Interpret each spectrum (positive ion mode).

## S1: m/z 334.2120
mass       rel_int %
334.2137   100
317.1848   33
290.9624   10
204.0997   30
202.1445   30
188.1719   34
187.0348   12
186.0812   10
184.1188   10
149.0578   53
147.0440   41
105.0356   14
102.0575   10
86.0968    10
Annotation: Composition C18H28N3O3+; not identified further. A better scan would help confirm this. tR 129 s.

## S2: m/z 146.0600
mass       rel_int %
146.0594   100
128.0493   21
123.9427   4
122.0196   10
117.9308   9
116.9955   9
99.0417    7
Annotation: Composition C9H8NO+; not identified further. May be an in-source fragment. tR 130 s.

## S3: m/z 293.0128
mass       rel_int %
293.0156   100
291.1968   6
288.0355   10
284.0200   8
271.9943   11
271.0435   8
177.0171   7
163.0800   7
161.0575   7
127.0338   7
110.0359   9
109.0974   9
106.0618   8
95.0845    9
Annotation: Ion formula probably C9H10N4NaO2S2+. A better scan would help confirm this. tR 134 s.

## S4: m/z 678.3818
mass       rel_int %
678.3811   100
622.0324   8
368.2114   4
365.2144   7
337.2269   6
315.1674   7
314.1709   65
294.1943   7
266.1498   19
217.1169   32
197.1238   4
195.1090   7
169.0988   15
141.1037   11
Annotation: Likely formula C32H51N7O9 ([M+H]+, ion C32H52N7O9+). A better scan would help confirm this. tR 135 s.
Chance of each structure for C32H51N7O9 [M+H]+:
CC(N)C(=O)N1CCCC1C(=O)N1CCCC1C(=O)NC(C(=O)N1CCCC1C(=O)N1CCCC1C(=O)NC(C(=O)O)C(C)O)C(C)C (in silico) (0.18)
not listed (0.82)
Peaks:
678.3811 precursor
337.2269 C22H29N2O+
266.1498 C13H20N3O3+
197.1238 C5H17N4O4+
195.1090 C5H15N4O4+

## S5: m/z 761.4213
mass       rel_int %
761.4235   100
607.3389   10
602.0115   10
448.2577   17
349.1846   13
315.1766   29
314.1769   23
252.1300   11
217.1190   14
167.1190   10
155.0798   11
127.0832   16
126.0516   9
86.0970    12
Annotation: Fragments with one fitting formula: 167.1190 C9H15N2O+, 86.0970 C5H12N+. Possible markers: 86.0970 (leucine or isoleucine immonium). tR 137 s.

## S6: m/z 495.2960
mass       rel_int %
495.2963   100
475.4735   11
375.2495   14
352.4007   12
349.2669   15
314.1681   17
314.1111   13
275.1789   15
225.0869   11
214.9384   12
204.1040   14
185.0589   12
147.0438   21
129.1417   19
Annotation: Likely formula C28H38N4O4 ([M+H]+, ion C28H39N4O4+). A better scan would help confirm this. tR 137 s.
Chance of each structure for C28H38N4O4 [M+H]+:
O=C1CC(c2ccc(O)cc2)NCCCNCCCCN(C(=O)C=Cc2ccc(O)cc2)CCCN1 (0.08)
O=C1CC2NCCCNCCCCN(CCCN1)C(=O)CCc1ccc(O)c(c1)Oc1ccc2cc1 (in silico) (0.08)
not listed (0.84)
Peaks:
495.2963 precursor
349.2669 C24H33N2+ (C4H6N2O4 lost)
275.1789 C21H23+
225.0869 C10H13N2O4+
185.0589 C12H9O2+
147.0438 C9H7O2+

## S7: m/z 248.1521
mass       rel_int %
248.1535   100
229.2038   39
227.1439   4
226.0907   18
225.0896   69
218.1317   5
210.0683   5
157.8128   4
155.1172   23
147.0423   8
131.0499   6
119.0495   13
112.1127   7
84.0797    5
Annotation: Fragments with one fitting formula: 112.1127 C7H14N+, 84.0797 C5H10N+. tR 140 s.

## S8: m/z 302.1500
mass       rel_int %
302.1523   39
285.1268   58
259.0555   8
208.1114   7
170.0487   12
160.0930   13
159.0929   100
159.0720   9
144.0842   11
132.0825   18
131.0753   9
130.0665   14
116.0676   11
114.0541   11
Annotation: [M+H]+ of C16H19N3O3; a weak lead is trp-pro, NC(Cc1c[nH]c2ccccc12)C(=O)N1CCCC1C(=O)O or something close to it. tR 143 s.
Chance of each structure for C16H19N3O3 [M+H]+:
trp-pro, NC(Cc1c[nH]c2ccccc12)C(=O)N1CCCC1C(=O)O (0.45)
NC(Cc1cc2ccccc2[nH]1)C(=O)N1CCCC1C(=O)O (0.04)
not listed (0.51)
Peaks:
302.1523 precursor
208.1114 C15H14N+ (CH6N2O3 lost)
159.0929 C10H11N2+ (C6H9NO3 lost)
130.0665 C9H8N+ (C7H12N2O3 lost)
114.0541 C5H8NO2+ (C11H12N2O lost)

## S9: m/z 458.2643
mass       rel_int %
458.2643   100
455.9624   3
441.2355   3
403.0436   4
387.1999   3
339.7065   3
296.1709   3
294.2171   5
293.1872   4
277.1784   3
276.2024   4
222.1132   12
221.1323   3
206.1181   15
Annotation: Likely formula C25H35N3O5 ([M+H]+, ion C25H36N3O5+). A better scan would help confirm this. tR 145 s.
Peaks:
458.2643 precursor
441.2355 C25H33N2O5+ (NH3 lost)
294.2171 C16H28N3O2+ (C9H8O3 lost)
293.1872 C16H25N2O3+ (C9H11NO2 lost)
222.1132 C12H16NO3+
221.1323 C17H17+
206.1181 C12H16NO2+

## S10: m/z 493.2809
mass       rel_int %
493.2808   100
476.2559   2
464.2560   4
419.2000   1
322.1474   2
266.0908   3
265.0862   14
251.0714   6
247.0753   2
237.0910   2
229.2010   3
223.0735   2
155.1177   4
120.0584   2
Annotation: [M+H]+ of C28H36N4O4; a weak lead is O=C1CC2NCCCNCCCCN(CCCN1)C(=O)C1c3c(cccc32)OC1c1ccc(O)cc1 or something close to it. tR 149 s.
Chance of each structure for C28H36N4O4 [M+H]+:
O=C1C2c3cc(ccc3OC2c2ccc(O)cc2)C2CC(O)=NCCCN1CCCCNCCCN2 (0.27)
O=C1CC2NCCCNCCCCN(CCCN1)C(=O)C=Cc1ccc(O)c(c1)Oc1ccc2cc1 (0.15)
O=C1CC2NCCCNCCCCN(CCCN1)C(=O)C1c3c(cccc32)OC1c1ccc(O)cc1 (0.14)
not listed (0.44)
Peaks:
493.2808 precursor
476.2559 C28H34N3O4+ (NH3 lost)
464.2560 C27H34N3O4+ (CH3N lost)
419.2000 C25H27N2O4+ (C3H10N2 lost)
265.0862 C17H13O3+
251.0714 C16H11O3+
247.0753 C17H11O2+
237.0910 C16H13O2+
229.2010 C11H25N4O+
155.1177 C8H15N2O+

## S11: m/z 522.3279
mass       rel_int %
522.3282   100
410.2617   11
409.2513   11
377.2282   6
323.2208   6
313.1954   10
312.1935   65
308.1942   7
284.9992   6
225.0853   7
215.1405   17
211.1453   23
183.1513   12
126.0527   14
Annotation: Likely formula C26H43N5O6 ([M+H]+, ion C26H44N5O6+). Likely class: Polypeptides. A better scan would help confirm this. tR 149 s.
Chance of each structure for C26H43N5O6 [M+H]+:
CCC(C)C(N)C(=O)N1CCCC1C(=O)N1CCCC1C(=O)N1CCCC1C(=O)NC(C(=O)O)C(C)C (in silico) (0.08)
CC(C)CC(N)C(=O)N1CCCC1C(=O)N1CCCC1C(=O)N1CCCC1C(=O)NC(C(=O)O)C(C)C (in silico) (0.07)
not listed (0.85)
Peaks:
522.3282 precursor
409.2513 C25H33N2O3+ (CH11N3O3 lost)
323.2208 C19H31O4+ (C7H13N5O2 lost)
308.1942 C11H26N5O5+
215.1405 C10H19N2O3+
211.1453 C11H19N2O2+

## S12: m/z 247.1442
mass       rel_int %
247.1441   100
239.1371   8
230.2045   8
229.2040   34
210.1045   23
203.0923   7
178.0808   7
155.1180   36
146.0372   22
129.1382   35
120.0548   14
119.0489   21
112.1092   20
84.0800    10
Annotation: Ion formula probably C14H19N2O2+. A better scan would help confirm this. tR 149 s.

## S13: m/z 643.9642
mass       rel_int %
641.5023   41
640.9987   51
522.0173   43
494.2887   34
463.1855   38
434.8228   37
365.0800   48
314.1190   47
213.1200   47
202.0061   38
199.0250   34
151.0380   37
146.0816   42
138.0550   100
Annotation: Fragments with one fitting formula: 146.0816 C6H12NO3+. tR 150 s.

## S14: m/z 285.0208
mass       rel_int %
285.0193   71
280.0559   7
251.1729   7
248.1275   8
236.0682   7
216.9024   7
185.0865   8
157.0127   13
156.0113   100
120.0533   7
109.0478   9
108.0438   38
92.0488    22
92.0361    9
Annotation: [M+H]+ of C10H9ClN4O2S; best candidate, uncertain: Sulfachloropyridazine, Nc1ccc(S(=O)(=O)Nc2ccc(Cl)nn2)cc1. A better scan would help confirm this. tR 153 s.
Chance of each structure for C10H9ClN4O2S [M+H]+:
Sulfachloropyridazine, Nc1ccc(S(=O)(=O)Nc2ccc(Cl)nn2)cc1 (0.52)
Sulfaclozine, Nc1ccc(S(=O)(=O)Nc2cncc(Cl)n2)cc1 (0.33)
not listed (0.15)
Peaks:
285.0193 precursor
156.0113 C6H6NO2S+ (C4H4ClN3 lost)
108.0438 C6H6NO+ (C4H4ClN3OS lost)
92.0488 C6H6N+ (C4H4ClN3O2S lost)

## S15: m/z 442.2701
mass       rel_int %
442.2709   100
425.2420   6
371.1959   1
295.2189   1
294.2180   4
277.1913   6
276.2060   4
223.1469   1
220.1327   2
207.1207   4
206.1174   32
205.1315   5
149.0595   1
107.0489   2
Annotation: Likely formula C25H35N3O4 ([M+H]+, ion C25H36N3O4+). tR 156 s.
Chance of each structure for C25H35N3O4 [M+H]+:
NCCCCN(CCCNC(=O)CCc1ccc(O)cc1)C(=O)CCc1ccc(O)cc1 (in silico) (0.11)
O=C(CCc1ccc(O)cc1)NCCCCNCCCNC(=O)CCc1ccc(O)cc1 (in silico) (0.05)
not listed (0.84)
Peaks:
442.2709 precursor
425.2420 C25H33N2O4+ (NH3 lost)
294.2180 C16H28N3O2+ (C9H8O2 lost)
277.1913 C16H25N2O2+ (C9H11NO2 lost)
276.2060 C16H26N3O+ (C9H10O3 lost)
223.1469 C17H19+
220.1327 C13H18NO2+
206.1174 C12H16NO2+
107.0489 C7H7O+

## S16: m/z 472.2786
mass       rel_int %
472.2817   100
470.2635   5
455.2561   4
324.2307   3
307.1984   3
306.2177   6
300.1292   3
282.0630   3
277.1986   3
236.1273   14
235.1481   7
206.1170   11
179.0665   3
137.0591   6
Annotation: Ion formula probably C26H38N3O5+. A better scan would help confirm this. tR 159 s.
Peaks:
472.2817 precursor
455.2561 C26H35N2O5+ (NH3 lost)
306.2177 C17H28N3O2+ (C9H10O3 lost)
236.1273 C13H18NO3+
235.1481 C18H19+
206.1170 C12H16NO2+
179.0665 C5H11N2O5+
137.0591 C8H9O2+

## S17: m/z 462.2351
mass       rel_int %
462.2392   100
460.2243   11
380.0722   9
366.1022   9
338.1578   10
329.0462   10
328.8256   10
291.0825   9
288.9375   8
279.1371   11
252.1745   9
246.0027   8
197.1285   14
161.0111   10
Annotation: Composition C25H33N3NaO4+; not identified further. This ion alone may not settle the call. tR 162 s.

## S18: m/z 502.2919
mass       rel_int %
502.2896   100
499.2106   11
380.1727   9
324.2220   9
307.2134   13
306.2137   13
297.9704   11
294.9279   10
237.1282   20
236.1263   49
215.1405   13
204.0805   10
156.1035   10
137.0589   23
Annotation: Ion formula probably C27H40N3O6+. A better scan would help confirm this. tR 164 s.
Peaks:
502.2896 precursor
307.2134 C15H31O6+ (C12H9N3 lost)
215.1405 C10H19N2O3+
204.0805 C15H10N+
137.0589 C8H9O2+

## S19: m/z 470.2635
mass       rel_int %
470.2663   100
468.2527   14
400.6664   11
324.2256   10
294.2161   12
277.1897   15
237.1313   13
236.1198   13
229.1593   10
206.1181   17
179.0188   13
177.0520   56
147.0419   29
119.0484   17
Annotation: Likely formula C26H35N3O5 ([M+H]+, ion C26H36N3O5+). A better scan would help confirm this. tR 165 s.
Chance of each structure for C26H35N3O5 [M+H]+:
COc1cc(C=CC(=O)NCCCCNCCCNC(=O)CCc2ccc(O)cc2)ccc1O (in silico) (0.06)
COc1cc(C=CC(=O)N(CCCN)CCCCNC(=O)CCc2ccc(O)cc2)ccc1O (in silico) (0.03)
COc1cc(C=CC(=O)N(CCCCNCCCN)C(=O)CCc2ccc(O)cc2)ccc1O (in silico) (0.03)
COc1cc(C=CC(=O)N(CCCCN)CCCNC(=O)CCc2ccc(O)cc2)ccc1O (in silico) (0.03)
not listed (0.85)
Peaks:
470.2663 precursor
294.2161 C16H28N3O2+ (C10H8O3 lost)
277.1897 C16H25N2O2+ (C10H11NO3 lost)
229.1593 C16H21O+
206.1181 C12H16NO2+
177.0520 C5H9N2O5+
119.0484 C8H7O+

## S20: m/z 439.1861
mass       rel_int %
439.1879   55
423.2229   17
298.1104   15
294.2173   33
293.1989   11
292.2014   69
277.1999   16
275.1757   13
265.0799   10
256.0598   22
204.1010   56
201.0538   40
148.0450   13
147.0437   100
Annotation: Ion formula probably C24H27N2O6+. A better scan would help confirm this. tR 166 s.
Peaks:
439.1879 precursor
275.1757 C16H23N2O2+ (C8H4O4 lost)
265.0799 C12H13N2O5+ (C12H14O lost)
256.0598 C14H10NO4+ (C10H17NO2 lost)
204.1010 C12H14NO2+
201.0538 C12H9O3+
147.0437 C9H7O2+

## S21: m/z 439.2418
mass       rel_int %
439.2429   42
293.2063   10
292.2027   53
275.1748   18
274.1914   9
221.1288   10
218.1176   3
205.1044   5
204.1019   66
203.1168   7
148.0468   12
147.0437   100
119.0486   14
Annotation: Likely Dicoumaroyl Spermidine, O=C(C=Cc1ccc(O)cc1)NCCCCNCCCNC(=O)C=Cc1ccc(O)cc1 or a close isomer (C25H31N3O4, [M+H]+). What was isolated is the M+1 isotope of that ion. tR 168 s.

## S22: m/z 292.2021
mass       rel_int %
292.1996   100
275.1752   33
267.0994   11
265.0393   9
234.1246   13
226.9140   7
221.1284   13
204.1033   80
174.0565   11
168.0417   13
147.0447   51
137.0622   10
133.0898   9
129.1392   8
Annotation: Ion formula probably C16H26N3O2+. May be an in-source fragment. tR 168 s.
Peaks:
292.1996 precursor
275.1752 C16H23N2O2+ (NH3 lost)
234.1246 C12H16N3O2+ (C4H10 lost)
221.1284 C12H17N2O2+ (C4H9N lost)
204.1033 C12H14NO2+ (C4H12N2 lost)
147.0447 C9H7O2+ (C7H19N3 lost)
129.1392 C7H17N2+ (C9H9NO2 lost)

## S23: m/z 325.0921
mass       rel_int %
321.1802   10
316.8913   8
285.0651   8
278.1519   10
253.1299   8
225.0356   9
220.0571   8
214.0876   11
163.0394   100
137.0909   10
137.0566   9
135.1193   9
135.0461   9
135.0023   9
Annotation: Ion formula probably C15H17O8+. tR 168 s.
Peaks:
163.0394 C9H7O3+ (C6H10O5 lost)

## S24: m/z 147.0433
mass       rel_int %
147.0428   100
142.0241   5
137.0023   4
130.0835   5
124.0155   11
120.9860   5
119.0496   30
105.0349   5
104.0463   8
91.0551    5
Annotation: Ion formula probably C9H7O2+. A better scan would help confirm this. tR 169 s.

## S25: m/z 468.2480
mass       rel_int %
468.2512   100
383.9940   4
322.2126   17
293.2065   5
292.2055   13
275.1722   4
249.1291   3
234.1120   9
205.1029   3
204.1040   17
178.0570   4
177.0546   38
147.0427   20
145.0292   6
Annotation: [M+H]+ of C26H33N3O5; a weak lead is COc1cc(C=CC(=O)NCCCCN(CCCN)C(=O)C=Cc2ccc(O)cc2)ccc1O or something close to it. Likely class: Cinnamic acids and derivatives. tR 171 s.
Chance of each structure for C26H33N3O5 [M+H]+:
COc1cc(C=CC(=O)NCCCCN(CCCN)C(=O)C=Cc2ccc(O)cc2)ccc1O (0.11)
COc1cc(C=CC(=O)NCCCCNCCCNC(=O)C=Cc2ccc(O)cc2)ccc1O (0.11)
COc1cc(C=CC(=O)N(CCCCN)CCCNC(=O)C=Cc2ccc(O)cc2)ccc1O (0.10)
COc1cc(C=CC(=O)NCCCNCCCCNC(=O)C=Cc2ccc(O)cc2)ccc1O (0.05)
not listed (0.63)
Peaks:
468.2512 precursor
322.2126 C17H28N3O3+ (C9H6O2 lost)
292.2055 C21H26N+ (C5H8N2O5 lost)
249.1291 C18H17O+
234.1120 C13H16NO3+
205.1029 C16H13+
177.0546 C10H9O3+
145.0292 C9H5O2+

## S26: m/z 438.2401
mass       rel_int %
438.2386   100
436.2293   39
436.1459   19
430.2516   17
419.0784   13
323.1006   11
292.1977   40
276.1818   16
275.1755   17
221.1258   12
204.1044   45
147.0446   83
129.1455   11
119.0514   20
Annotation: [M+H]+ of C25H31N3O4; best candidate, uncertain: Dicoumaroyl Spermidine, O=C(C=Cc1ccc(O)cc1)NCCCCNCCCNC(=O)C=Cc1ccc(O)cc1. tR 172 s.

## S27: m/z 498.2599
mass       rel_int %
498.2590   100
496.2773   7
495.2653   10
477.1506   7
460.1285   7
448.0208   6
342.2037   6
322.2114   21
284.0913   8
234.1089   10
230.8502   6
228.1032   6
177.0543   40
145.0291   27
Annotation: [M+H]+ of C27H35N3O6; a weak lead is Di-feruloyl-spermidine, COc1cc(C=CC(=O)NCCCCNCCCNC(=O)C=Cc2ccc(O)c(OC)c2)ccc1O or something close to it. tR 175 s.
Chance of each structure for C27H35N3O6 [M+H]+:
Di-feruloyl-spermidine, COc1cc(C=CC(=O)NCCCCNCCCNC(=O)C=Cc2ccc(O)c(OC)c2)ccc1O (0.34)
COc1cc(C=CC(=O)NCCCCN(CCCN)C(=O)C=Cc2ccc(O)c(OC)c2)ccc1O (0.16)
COc1cc(C=CC(=O)NCCCN(CCCCN)C(=O)C=Cc2ccc(O)c(OC)c2)ccc1O (0.07)
not listed (0.43)
Peaks:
498.2590 precursor
342.2037 C16H28N3O5+ (C11H8O lost)
322.2114 C17H28N3O3+ (C10H8O3 lost)
284.0913 C16H14NO4+
234.1089 C8H16N3O5+
228.1032 C14H14NO2+
177.0543 C10H9O3+
145.0291 C9H5O2+

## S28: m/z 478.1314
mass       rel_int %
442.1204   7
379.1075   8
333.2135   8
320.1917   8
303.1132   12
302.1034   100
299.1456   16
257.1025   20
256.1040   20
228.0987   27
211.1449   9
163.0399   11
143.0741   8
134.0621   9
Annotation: Ion formula probably C22H24NO11+. A better scan would help confirm this. tR 176 s.
Peaks:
302.1034 C16H16NO5+ (C6H8O6 lost)
257.1025 C12H17O6+
163.0399 C9H7O3+

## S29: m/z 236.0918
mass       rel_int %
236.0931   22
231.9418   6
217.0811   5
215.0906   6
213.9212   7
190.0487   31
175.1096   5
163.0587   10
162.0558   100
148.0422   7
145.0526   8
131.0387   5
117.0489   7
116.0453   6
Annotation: Likely formula C12H13NO4 ([M+H]+, ion C12H14NO4+). A better scan would help confirm this. tR 176 s.
Peaks:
236.0931 precursor
190.0487 C10H8NO3+ (C2H6O lost)
162.0558 C9H8NO2+ (C3H6O2 lost)

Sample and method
Species: Homo sapiens
Instrument: impact
Preparation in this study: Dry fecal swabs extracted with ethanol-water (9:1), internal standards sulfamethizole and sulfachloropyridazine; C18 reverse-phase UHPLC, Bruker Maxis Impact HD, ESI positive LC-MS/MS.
This injection: method: C18 reverse phase, ESI positive, Maxis Impact HD; extract: ethanol-water (9:1); material: feces; clinical group: healthy; time: day 12
Study: Malawi Legume Study
Tags: Stool, metabolomics
